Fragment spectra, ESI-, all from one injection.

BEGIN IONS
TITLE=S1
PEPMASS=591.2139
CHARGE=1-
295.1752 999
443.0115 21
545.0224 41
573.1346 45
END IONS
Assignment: Formula candidates: C22H39O18-, score 0.60; C35H31N2O7-, score 0.12. tR 27.4 min. Collision energy 35.

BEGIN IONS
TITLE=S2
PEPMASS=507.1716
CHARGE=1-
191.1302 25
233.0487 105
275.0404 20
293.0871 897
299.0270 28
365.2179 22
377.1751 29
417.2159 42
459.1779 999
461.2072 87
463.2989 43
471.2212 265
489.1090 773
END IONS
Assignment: Tentative composition C21H31O14-. Some main peaks are unassigned, so the spectrum may be mixed. tR 26.7 min. Collision energy 35.

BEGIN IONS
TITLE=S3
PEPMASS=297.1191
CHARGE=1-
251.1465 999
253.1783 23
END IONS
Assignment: Tentative composition C11H21O9-. This scan alone may not settle the call. Some main peaks are unassigned, so the spectrum may be mixed. tR 25.9 min. Collision energy 35.

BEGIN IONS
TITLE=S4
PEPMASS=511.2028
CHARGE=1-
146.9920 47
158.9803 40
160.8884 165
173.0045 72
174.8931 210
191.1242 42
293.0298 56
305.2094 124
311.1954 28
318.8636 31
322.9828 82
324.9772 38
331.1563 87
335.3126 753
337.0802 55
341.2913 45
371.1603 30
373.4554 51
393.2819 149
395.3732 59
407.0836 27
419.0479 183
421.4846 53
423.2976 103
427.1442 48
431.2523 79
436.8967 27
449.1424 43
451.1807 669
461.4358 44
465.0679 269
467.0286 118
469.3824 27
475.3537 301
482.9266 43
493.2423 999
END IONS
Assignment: Tentative composition C21H35O14-. Some main peaks are unassigned, so the spectrum may be mixed. tR 27.0 min. Collision energy 35.

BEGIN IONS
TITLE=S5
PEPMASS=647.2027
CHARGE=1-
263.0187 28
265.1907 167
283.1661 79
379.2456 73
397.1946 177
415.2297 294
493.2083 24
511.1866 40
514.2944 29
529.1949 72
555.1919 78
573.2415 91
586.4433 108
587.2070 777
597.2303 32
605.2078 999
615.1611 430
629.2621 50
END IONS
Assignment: Tentative composition C24H39O20-. This scan alone may not settle the call. Some main peaks are unassigned, so the spectrum may be mixed. tR 25.8 min. Collision energy 35.

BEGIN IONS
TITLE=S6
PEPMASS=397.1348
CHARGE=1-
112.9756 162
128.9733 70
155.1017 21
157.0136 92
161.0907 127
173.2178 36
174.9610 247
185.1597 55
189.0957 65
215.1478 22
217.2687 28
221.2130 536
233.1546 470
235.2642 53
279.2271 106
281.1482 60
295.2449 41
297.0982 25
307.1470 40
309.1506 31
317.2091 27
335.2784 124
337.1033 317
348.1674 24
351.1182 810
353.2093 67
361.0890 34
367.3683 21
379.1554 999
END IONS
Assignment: Tentative composition C15H25O12-. This ion alone may not settle the call. Some main peaks are unassigned, so the spectrum may be mixed. tR 26.9 min. Collision energy 35.

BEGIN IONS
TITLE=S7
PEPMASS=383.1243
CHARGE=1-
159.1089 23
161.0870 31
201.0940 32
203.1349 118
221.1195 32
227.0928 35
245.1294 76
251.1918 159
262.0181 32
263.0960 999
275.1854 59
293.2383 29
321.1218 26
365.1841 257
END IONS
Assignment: Formula candidates: C18H21F2N2O3S-, score 0.11. tR 26.5 min. Collision energy 35.

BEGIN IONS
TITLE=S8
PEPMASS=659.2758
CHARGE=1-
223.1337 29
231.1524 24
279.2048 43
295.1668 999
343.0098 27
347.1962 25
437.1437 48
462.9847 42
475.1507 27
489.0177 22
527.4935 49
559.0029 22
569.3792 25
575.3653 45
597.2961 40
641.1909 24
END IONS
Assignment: Formula candidates: C38H41F2N2O4S-, score 0.38. tR 27.5 min. Collision energy 35.

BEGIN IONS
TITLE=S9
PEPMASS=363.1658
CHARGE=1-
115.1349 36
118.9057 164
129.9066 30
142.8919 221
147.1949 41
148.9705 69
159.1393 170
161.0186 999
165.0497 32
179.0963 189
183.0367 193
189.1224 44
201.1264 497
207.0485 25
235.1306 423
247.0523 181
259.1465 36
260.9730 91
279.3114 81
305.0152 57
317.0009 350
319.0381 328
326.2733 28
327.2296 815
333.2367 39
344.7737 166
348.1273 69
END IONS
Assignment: Tentative composition C16H27O9-. This ion alone may not settle the call. Some main peaks are unassigned, so the spectrum may be mixed. tR 28.0 min. Collision energy 35.

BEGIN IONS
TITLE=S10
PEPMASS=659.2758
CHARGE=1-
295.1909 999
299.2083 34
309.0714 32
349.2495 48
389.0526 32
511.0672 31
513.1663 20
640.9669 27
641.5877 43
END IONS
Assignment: Formula candidates: C40H39N2O7-, score 0.24. tR 27.0 min. Collision energy 35.

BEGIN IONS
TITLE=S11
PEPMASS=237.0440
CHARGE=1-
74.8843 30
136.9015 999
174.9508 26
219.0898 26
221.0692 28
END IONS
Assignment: Likely inorganic or metal-containing ion. tR 27.8 min. Collision energy 35.

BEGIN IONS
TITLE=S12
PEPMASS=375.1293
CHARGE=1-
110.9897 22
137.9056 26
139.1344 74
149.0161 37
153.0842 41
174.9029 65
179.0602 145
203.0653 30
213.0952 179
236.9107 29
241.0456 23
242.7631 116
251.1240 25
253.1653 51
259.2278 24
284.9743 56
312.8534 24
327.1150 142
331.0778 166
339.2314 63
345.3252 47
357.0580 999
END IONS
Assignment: Tentative composition C16H23O10-. This ion alone may not settle the call. Some main peaks are unassigned, so the spectrum may be mixed. tR 25.8 min. Collision energy 35.

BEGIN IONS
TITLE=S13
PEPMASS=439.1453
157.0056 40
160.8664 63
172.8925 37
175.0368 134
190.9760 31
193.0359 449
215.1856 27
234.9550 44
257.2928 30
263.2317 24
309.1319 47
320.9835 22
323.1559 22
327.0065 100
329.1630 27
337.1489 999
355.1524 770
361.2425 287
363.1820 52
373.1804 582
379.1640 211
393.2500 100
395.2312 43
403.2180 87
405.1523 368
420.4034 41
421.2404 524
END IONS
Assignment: Tentative composition C17H27O13-. This scan alone may not settle the call. Some main peaks are unassigned, so the spectrum may be mixed. tR 26.2 min. Collision energy 35.

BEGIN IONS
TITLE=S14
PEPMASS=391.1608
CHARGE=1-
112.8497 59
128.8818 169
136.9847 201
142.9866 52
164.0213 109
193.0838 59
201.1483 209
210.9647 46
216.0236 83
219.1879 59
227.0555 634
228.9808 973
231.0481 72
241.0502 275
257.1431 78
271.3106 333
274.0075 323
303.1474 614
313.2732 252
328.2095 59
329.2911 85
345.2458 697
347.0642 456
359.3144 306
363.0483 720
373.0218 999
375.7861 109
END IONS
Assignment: Tentative composition C17H27O10-. This ion alone may not settle the call. Some main peaks are unassigned, so the spectrum may be mixed. tR 28.1 min. Collision energy 35.

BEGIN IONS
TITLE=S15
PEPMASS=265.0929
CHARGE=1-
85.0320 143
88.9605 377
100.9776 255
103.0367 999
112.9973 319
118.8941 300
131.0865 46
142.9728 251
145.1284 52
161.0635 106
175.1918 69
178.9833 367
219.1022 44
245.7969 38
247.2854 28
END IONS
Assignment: Tentative composition C10H17O8-. Some main peaks are unassigned, so the spectrum may be mixed. tR 26.6 min. Collision energy 35.

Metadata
Listed for the study as a whole: Petroselinum crispum, blank sample
Instrument: LTQ-FT (Thermo Fisher Scientific)
This injection: treatment: greenhouse grown, 15N labeled; tissue: shoot; organism: Petroselinum crispum; cultivar: Paramount
Dataset: LC-MS analysis of parsley
